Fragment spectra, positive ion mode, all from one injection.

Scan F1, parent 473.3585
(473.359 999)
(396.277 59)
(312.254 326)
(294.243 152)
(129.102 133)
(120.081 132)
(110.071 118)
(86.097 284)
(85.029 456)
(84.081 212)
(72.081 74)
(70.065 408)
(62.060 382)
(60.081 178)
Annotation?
Tentatively the lipid CAR 18:2;O2 (C25H45NO6, [M+NH4]+). (p = 0.61). Elutes at 267 s.
Peak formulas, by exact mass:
  473.359 C25H49N2O6+ precursor
  312.254 C18H34NO3+ loss of C7H15NO3
  294.243 C18H32NO2+ loss of C7H17NO4
  129.102 C6H13N2O+
  120.081 C8H10N+
  86.097 C5H12N+
  85.029 C4H5O2+
  84.081 C5H10N+
  72.081 C4H10N+
  70.065 C4H8N+
  62.060 C2H8NO+
  60.081 C3H10N+

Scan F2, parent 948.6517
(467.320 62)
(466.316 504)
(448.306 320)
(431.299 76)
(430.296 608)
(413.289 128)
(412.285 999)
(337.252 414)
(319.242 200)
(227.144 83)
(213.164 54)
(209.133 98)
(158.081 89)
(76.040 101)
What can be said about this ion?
Tentatively glycocholic acid, CC(CCC(=O)NCC(=O)O)C1CCC2C3C(O)CC4CC(O)CCC4(C)C3CC(O)C12C (C26H43NO6, [2M+NH4]+). Class: Steroids and steroid derivatives. This ion alone may not settle the call. (p = 0.66). Elutes at 270 s.
Peak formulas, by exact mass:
  466.316 C26H44NO6+
  448.306 C26H42NO5+
  430.296 C26H40NO4+
  412.285 C26H38NO3+
  337.252 C24H33O+
  319.242 C24H31+
  227.144 C16H19O+
  213.164 C16H21+
  209.133 C16H17+
  158.081 C7H12NO3+
  76.040 C2H6NO2+

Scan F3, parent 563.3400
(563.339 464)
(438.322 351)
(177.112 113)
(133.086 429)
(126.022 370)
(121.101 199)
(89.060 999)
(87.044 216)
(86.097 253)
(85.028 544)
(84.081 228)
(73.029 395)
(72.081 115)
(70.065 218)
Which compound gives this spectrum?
Small ions: 133.086 C6H13O3+, 121.101 C9H13+, 89.060 C4H9O2+, 87.044 C4H7O2+, 86.097 C5H12N+, 85.028 C4H5O2+, 84.081 C5H10N+, 73.029 C3H5O2+, 72.081 C4H10N+, 70.065 C4H8N+. Often a marker: 133.086 (polyethylene glycol unit), 89.060 (polyethylene glycol unit), 86.097 (leucine or isoleucine immonium); isomers are possible. Elutes at 277 s.

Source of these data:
Organism or sample type: Homo sapiens
Acquired on: Q Exactive
Preparation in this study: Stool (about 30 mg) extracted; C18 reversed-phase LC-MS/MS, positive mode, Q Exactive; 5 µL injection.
Run details: method: C18 reversed-phase, positive mode, Q Exactive; clinical group: inflammatory bowel disease; material: feces
Project: SEED - Hyperbaric
